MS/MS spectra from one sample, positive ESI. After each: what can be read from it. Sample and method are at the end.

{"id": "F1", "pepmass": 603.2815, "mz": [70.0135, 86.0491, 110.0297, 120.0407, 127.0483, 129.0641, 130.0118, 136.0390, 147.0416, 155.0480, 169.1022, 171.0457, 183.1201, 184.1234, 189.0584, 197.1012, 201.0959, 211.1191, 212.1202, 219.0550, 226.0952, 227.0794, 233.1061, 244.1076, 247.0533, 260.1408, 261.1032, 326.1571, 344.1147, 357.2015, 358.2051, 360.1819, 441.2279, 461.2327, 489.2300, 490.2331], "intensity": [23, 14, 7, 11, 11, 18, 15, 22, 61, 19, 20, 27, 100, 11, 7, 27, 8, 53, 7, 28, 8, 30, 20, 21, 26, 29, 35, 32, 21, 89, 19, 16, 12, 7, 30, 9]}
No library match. No confident formula. Precursor loses C6H10O5 to 441.2279. By mass alone: 169.1022 C13H13+. It comes off at 2.6 min.

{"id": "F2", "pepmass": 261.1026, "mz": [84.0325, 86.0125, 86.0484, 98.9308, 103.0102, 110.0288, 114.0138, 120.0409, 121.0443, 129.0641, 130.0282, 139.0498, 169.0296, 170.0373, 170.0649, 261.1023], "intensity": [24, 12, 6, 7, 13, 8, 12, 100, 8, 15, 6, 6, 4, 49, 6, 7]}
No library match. Tentative formulas, best first: C9H17N4O3S+ (score 0.11, explains 66%). Precursor loses C3H9NO2 to 170.0373. It comes off at 2.6 min.

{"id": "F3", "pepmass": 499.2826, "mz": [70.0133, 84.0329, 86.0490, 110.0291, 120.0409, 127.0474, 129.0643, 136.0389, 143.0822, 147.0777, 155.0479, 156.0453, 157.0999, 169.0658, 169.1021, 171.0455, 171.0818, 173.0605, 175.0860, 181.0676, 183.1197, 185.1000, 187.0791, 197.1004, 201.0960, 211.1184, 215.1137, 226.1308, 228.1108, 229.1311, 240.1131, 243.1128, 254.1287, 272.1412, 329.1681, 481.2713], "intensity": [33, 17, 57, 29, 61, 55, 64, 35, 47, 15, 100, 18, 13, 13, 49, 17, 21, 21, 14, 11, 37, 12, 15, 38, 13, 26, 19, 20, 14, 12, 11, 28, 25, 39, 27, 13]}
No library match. No confident formula. Precursor loses H2O to 481.2713. By mass alone: 169.1021 C13H13+. It comes off at 2.7 min.

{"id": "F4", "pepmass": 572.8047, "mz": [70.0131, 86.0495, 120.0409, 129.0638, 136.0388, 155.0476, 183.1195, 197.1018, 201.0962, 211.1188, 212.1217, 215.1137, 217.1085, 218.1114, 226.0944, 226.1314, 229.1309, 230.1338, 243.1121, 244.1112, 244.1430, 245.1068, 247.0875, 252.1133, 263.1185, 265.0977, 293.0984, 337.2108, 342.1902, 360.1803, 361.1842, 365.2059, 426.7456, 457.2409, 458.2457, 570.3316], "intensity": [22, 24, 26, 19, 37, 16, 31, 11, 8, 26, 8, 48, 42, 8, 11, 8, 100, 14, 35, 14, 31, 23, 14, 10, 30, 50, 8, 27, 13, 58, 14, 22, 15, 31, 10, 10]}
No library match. No confident formula. Precursor loses C6H10O4 to 426.7456. It comes off at 3.1 min.

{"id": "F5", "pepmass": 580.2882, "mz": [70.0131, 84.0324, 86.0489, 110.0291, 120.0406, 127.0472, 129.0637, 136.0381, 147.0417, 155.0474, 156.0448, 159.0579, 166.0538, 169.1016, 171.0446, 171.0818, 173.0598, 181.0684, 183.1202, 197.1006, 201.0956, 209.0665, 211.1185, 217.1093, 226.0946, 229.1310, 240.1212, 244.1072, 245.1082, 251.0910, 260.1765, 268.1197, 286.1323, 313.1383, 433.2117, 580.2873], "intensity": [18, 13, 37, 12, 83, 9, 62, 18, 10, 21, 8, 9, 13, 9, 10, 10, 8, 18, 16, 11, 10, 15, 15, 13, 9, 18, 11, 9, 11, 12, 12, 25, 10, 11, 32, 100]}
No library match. No confident formula. By mass alone: 169.1016 C13H13+. It comes off at 3.1 min.

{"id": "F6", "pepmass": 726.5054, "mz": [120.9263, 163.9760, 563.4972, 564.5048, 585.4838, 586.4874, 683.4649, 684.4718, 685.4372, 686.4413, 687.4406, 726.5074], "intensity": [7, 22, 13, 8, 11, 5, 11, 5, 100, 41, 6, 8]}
Ion formula probably C38H74NNaO8P+. Some main peaks are unassigned, so the spectrum may be mixed. It comes off at 9.2 min.

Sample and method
Acquired on: impact HD
Preparation in this study: Culture extracts by C18 SPE, resuspended in 80% methanol with amitriptyline standard; UltiMate 3000 UPLC, Kinetex C18 column (50x2.1 mm), Maxis Q-TOF, ESI positive, 5-100% acetonitrile gradient.
This injection: extract: methanol; medium: DSMZ medium 1; run type: medium control; setting: growth temperature 30 C
Project: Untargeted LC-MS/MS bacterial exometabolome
Tags: Natural products
MassIVE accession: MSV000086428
